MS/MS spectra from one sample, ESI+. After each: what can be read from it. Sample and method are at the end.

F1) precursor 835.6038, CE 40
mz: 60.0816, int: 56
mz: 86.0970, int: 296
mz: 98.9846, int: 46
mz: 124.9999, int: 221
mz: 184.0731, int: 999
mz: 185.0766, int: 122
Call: [M+H]+ of PC 40:6, C48H84NO8P. What was isolated is the M+1 isotope of that ion. RT = 9.4 min

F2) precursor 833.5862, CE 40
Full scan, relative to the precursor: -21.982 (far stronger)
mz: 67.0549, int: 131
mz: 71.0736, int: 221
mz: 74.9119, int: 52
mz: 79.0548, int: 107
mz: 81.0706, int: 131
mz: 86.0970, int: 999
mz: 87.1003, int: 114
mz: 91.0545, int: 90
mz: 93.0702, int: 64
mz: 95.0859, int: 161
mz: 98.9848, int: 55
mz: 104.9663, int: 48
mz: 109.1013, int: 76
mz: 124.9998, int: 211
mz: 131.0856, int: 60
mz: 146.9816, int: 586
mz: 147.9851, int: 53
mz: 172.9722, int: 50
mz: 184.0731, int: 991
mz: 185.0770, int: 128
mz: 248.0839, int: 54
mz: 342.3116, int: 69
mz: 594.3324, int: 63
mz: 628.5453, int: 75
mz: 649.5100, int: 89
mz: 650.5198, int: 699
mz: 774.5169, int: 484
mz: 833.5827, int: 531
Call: Precursor loses C3H9N to 774.5169. Tentative composition C46H84NNaO8P+. What was isolated is the M+1 isotope of that ion. RT = 9.4 min

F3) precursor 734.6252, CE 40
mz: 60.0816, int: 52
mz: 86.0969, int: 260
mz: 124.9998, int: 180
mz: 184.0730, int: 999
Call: [M+H]+ of SM 36:0;O2, C41H85N2O6P. What was isolated is the M+1 isotope of that ion. The spectrum may be mixed. RT = 9.3 min

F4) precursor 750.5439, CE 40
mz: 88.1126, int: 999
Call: Tentative composition C43H77NO7P+. Likely class: Glycerophospholipids. This scan alone may not settle the call. The spectrum may be mixed. RT = 9.5 min

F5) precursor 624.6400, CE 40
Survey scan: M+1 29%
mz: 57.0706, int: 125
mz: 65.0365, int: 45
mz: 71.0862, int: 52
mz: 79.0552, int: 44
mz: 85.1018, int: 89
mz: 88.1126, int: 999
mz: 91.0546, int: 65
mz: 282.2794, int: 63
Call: Fragments with one fitting formula: 88.1126 C5H14N+, 85.1018 C6H13+, 57.0706 C4H9+. Formula candidates: C44H82N+ 0.17. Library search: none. RT = 9.4 min

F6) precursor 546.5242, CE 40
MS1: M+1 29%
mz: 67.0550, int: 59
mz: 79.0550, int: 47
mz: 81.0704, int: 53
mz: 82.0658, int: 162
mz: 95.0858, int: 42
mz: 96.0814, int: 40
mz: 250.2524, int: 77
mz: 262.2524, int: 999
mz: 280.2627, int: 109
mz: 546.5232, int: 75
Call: Tentatively the lipid Cer 36:2;O2 (C36H69NO3, [M+H-H2O]+). RT = 9.3 min

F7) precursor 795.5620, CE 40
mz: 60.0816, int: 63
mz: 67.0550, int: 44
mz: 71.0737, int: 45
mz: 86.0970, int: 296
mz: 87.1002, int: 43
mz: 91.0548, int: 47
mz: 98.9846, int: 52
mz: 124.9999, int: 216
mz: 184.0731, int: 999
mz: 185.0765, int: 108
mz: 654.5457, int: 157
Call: Fragments with one fitting formula: 86.0970 C5H12N+, 60.0816 C3H10N+. No formula scored well. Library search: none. The spectrum may be mixed. RT = 9.4 min

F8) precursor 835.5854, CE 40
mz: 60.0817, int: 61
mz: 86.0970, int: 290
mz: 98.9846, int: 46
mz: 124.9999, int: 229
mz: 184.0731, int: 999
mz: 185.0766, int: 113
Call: Fragments with one fitting formula: 86.0970 C5H12N+, 60.0817 C3H10N+. No formula scored well. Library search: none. The spectrum may be mixed. RT = 9.4 min

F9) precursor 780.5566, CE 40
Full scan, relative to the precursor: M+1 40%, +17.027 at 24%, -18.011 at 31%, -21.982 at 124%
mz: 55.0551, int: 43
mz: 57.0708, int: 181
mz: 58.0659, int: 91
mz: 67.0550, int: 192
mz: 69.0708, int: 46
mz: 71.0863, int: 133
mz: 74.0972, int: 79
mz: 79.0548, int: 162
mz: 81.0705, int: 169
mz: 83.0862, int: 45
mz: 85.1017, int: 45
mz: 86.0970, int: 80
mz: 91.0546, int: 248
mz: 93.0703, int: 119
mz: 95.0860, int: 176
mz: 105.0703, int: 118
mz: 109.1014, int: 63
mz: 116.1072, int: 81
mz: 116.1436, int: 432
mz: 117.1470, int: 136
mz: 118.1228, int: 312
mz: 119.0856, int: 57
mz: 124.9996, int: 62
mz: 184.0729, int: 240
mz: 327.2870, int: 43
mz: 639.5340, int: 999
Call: Tentative composition C44H79NO8P+. RT = 9.5 min

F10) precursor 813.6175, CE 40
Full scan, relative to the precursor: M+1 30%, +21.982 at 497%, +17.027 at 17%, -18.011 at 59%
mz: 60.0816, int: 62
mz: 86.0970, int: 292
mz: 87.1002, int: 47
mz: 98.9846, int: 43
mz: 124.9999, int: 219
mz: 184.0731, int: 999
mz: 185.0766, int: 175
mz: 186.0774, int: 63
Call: Fragments with one fitting formula: 86.0970 C5H12N+, 60.0816 C3H10N+. No formula scored well. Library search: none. RT = 9.4 min

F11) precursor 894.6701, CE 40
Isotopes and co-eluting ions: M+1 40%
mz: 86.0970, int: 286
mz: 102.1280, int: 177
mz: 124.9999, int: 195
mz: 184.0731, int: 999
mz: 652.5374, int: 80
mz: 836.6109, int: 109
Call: Fragments with one fitting formula: 102.1280 C6H16N+, 86.0970 C5H12N+. No formula scored well. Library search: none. RT = 9.2 min

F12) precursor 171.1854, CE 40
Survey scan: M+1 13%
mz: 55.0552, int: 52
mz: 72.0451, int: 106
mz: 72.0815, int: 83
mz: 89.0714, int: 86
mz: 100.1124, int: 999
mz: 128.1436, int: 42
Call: C10H23N2+; most likely C10H22N2 as [M+H]+. No structure assigned. RT = 9.4 min

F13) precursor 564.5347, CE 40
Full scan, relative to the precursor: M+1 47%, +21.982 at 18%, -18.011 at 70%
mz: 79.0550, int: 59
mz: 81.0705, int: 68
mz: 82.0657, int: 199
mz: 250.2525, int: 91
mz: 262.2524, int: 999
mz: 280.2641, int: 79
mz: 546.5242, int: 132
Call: Precursor loses H2O to 546.5242. Tentatively the lipid Cer 36:2;O2 (C36H69NO3, [M+H]+). RT = 9.3 min

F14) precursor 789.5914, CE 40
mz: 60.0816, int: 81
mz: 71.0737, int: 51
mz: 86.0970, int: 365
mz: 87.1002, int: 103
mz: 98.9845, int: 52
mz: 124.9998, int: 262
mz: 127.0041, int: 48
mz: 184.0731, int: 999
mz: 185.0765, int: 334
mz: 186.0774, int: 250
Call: Fragments with one fitting formula: 86.0970 C5H12N+, 60.0816 C3H10N+. No formula scored well. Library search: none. The spectrum may be mixed. RT = 9.4 min

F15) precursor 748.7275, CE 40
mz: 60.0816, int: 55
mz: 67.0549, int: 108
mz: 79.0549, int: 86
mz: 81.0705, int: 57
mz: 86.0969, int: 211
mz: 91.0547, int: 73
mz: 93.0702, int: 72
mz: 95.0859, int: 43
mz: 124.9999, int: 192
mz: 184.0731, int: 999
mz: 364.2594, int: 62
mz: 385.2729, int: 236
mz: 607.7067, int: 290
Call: Fragments with one fitting formula: 86.0969 C5H12N+, 79.0549 C6H7+, 67.0549 C5H7+. No formula scored well. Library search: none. The spectrum may be mixed. RT = 9.3 min

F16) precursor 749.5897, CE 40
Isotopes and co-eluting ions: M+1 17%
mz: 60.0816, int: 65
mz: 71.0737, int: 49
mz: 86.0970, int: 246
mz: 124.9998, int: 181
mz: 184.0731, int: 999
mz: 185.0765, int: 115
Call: Probably PC 33:0, C41H82NO8P, as [M+H]+. What was isolated is the M+1 isotope of that ion. RT = 9.4 min

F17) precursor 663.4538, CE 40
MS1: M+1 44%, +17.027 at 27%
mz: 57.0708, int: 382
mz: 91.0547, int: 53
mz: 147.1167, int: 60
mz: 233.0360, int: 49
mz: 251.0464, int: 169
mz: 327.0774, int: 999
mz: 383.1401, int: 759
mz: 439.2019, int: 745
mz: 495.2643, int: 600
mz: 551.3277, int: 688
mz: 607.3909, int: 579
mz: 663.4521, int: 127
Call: Fragments with one fitting formula: 147.1167 C11H15+, 91.0547 C7H7+, 57.0708 C4H9+. No formula scored well. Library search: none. RT = 9.5 min

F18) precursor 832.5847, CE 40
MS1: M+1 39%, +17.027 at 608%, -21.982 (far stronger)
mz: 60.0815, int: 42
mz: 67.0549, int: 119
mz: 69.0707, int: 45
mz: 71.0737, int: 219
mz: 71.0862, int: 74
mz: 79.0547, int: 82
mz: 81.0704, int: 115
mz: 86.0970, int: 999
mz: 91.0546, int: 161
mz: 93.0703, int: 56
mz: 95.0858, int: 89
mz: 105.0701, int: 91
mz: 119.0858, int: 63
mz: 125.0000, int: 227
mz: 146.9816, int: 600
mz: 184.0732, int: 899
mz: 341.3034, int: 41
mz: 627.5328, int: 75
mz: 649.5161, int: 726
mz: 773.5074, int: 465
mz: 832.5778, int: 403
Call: Tentative composition C46H84NNaO8P+. RT = 9.3 min

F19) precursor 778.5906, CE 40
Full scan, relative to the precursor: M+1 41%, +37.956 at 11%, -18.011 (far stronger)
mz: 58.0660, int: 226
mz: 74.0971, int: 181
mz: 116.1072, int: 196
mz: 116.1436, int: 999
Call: Fragments with one fitting formula: 116.1436 C7H18N+, 74.0971 C4H12N+, 58.0660 C3H8N+. No formula scored well. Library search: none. RT = 9.5 min

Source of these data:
Source: Mus musculus
Mass spectrometer: Thermo Q Exactive Plus Orbitrap
Genotype: Fgf21 floxed control (wild type)
Time: 3 days post-surgery
Treatment: sham surgery (control)
Material: heart
Method: positive ion mode, reversed phase C18
This injection: timepoint: 3 Days
Dataset: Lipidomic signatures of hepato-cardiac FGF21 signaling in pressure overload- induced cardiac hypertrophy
